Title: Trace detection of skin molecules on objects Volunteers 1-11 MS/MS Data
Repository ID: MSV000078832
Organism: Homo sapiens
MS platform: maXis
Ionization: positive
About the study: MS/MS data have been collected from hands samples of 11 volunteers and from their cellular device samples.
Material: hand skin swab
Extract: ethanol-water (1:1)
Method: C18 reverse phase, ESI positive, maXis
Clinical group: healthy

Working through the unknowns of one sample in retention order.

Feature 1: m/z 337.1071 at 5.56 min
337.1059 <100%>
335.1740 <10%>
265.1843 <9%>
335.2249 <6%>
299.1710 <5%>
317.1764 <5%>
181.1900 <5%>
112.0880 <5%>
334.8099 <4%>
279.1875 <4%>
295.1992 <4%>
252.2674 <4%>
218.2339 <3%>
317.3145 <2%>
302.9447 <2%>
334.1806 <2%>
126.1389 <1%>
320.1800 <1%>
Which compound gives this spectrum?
The ion is C18H18NaO5+. Another ion of the same compound would help confirm this.

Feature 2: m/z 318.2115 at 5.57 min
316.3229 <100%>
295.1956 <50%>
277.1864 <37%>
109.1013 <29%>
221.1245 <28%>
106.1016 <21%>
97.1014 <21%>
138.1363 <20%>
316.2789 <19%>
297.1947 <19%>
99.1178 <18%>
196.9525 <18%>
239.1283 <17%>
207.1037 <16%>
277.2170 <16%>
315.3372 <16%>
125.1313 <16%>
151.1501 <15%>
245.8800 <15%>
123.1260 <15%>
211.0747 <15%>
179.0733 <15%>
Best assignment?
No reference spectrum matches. No formula scored well.

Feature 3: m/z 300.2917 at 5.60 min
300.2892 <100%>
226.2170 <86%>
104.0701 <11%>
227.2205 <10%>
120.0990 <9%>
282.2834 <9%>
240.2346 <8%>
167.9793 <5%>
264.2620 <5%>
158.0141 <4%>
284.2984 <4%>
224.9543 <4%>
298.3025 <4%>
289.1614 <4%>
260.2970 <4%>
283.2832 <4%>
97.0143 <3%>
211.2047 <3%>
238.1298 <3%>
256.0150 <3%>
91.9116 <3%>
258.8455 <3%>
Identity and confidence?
The ion is C18H38NO2+. A better scan would help confirm this. (p = 0.98).
Peak assignments: 300.2892 C18H38NO2+ precursor; 226.2170 C14H28NO+ (loss of C4H10O); 211.2047 C14H27O+ (loss of C4H11NO); 104.0701 C4H10NO2+ (loss of C14H28)

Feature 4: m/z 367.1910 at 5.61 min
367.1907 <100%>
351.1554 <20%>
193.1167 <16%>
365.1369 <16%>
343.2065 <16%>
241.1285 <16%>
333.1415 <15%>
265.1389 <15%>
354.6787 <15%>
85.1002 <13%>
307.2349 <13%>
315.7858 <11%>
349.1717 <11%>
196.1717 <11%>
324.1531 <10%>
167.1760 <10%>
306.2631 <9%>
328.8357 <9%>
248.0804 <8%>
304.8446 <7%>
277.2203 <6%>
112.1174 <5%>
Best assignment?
Best ion formula, uncertain: C21H28NaO4+. Another ion of the same compound would help confirm this. Some main peaks are unassigned, so the spectrum may be mixed.

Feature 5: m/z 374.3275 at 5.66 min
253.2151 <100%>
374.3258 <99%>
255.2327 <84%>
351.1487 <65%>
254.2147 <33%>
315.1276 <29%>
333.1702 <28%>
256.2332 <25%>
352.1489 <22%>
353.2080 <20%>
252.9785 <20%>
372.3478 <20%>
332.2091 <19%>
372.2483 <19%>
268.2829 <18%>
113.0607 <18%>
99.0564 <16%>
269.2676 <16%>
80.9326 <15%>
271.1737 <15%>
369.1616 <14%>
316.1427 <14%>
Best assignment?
Best ion formula, uncertain: C21H44NO4+. A better scan would help confirm this. Some main peaks are unassigned, so the spectrum may be mixed.

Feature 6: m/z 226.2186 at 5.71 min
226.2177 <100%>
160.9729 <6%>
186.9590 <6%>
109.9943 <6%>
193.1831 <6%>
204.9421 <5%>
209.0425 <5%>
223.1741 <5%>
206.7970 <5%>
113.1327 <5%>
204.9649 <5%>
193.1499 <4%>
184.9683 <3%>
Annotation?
Best ion formula, uncertain: C14H28NO+. Another ion of the same compound would help confirm this.

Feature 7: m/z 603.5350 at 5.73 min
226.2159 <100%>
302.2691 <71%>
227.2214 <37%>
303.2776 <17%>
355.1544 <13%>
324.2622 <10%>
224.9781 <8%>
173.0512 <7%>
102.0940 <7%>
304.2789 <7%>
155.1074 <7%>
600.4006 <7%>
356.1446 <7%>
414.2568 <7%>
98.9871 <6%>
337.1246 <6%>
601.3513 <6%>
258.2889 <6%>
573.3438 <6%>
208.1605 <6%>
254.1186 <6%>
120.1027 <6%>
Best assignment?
Possibly a dimer of the ion at 302.2691. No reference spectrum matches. No formula scored well.

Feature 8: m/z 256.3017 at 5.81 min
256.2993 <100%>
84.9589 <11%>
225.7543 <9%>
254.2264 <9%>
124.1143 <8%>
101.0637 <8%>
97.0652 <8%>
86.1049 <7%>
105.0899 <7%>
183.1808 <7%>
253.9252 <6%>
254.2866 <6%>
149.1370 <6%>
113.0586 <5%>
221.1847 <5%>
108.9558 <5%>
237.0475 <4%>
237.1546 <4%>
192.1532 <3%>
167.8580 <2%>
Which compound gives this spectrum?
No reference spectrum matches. No formula scored well.

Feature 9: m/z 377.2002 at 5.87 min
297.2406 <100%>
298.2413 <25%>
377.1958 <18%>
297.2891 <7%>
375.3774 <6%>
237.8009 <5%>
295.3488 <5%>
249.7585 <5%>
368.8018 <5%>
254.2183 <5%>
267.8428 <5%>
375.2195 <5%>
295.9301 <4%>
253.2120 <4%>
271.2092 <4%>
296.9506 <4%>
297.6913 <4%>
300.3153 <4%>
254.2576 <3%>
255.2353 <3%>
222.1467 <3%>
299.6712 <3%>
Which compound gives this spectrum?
Ion C16H34NaO6S+, likely [M+Na]+ of C16H34O6S; structure open. A better scan would help confirm this. (p = 0.71).
Structure candidates for C16H34O6S [M+Na]+, most likely first: 2-(2-dodecoxyethoxy)ethyl hydrogen sulfate, CCCCCCCCCCCCOCCOCCOS(=O)(=O)O (29%); none of these (71%)
Peak assignments: 377.1958 C16H34NaO6S+ precursor; 297.2406 C16H34NaO3+ (loss of SO3); 253.2120 C14H30NaO2+ (loss of C2H4O4S)

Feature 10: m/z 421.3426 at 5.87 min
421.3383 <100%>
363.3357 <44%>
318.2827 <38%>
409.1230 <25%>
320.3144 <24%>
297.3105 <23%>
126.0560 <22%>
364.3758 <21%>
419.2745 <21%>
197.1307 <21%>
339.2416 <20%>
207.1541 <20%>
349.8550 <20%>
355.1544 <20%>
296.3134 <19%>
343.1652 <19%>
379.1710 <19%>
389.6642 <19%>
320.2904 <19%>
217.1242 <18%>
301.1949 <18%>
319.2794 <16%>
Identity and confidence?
Best ion formula, uncertain: C23H46N2NaO3+. A better scan would help confirm this.

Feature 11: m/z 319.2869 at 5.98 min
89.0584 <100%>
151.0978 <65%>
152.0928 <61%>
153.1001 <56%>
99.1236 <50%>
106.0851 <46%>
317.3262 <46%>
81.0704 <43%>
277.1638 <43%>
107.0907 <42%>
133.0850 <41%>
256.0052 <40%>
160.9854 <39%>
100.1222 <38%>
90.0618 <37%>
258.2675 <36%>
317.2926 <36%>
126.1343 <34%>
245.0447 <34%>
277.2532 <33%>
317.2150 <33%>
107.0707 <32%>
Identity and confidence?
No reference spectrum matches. No formula scored well.

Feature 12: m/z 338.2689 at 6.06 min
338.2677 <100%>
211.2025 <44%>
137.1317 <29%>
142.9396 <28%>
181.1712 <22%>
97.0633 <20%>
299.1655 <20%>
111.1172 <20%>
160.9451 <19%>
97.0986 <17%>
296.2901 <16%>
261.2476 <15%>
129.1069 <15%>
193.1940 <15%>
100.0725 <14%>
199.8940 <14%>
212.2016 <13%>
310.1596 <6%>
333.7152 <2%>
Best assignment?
Best ion formula, uncertain: C18H37NNaO3+. Another ion of the same compound would help confirm this.

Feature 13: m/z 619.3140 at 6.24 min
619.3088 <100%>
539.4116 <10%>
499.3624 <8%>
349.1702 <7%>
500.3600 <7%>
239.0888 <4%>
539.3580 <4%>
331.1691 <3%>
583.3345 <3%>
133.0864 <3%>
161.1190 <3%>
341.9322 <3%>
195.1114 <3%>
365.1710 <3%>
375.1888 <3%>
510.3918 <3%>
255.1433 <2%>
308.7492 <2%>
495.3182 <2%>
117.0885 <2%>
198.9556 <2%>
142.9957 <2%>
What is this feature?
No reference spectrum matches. No formula scored well. Losses from the precursor: HCl to 583.3345.

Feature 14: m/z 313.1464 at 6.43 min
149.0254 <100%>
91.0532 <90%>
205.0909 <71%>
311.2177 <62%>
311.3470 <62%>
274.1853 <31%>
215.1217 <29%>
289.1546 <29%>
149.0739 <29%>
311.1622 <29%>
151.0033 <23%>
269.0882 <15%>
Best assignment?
The ion is C19H21O4+. Some main peaks are unassigned, so the spectrum may be mixed.

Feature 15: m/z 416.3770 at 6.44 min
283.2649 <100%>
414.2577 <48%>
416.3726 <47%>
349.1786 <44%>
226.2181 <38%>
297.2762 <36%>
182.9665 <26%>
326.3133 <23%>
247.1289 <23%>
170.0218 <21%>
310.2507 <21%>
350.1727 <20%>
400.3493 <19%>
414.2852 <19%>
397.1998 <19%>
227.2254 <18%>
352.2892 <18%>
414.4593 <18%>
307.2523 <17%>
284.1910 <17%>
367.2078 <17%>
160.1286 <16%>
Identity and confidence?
Best ion formula, uncertain: C24H50NO4+. Some main peaks are unassigned, so the spectrum may be mixed.
